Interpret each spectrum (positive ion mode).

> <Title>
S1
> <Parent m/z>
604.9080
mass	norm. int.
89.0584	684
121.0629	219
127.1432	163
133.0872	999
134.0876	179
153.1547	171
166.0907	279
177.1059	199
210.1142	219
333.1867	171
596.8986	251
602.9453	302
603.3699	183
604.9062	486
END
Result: No confident match or formula. RT = 406 s

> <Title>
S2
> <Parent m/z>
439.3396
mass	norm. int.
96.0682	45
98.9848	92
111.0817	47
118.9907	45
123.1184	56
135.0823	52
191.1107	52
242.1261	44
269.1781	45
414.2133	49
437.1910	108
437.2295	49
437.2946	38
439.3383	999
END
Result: Ion formula C24H48NaO5+; adduct and structure open. Another ion of the same compound would help confirm this. RT = 496 s

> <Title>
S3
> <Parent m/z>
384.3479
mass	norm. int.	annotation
83.0834	58
100.0802	102
124.0724	82
148.0766	68
183.1215	85
202.0302	78
252.2649	82
264.2690	999	C18H34N+
265.2756	405
282.2837	65
361.3324	63
365.2896	61
366.3368	301	C23H44NO2+ loss of H2O
367.3420	194
END
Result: Tentative composition C23H46NO3+. Another ion of the same compound would help confirm this. RT = 429 s

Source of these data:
Organism: Homo sapiens
Mass spectrometer: maXis impact HD
Method: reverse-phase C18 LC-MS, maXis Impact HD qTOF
Material: stool (fecal swab)
Extract: 90% ethanol-water
Title: American Gut Phase 1 - Metabolomics
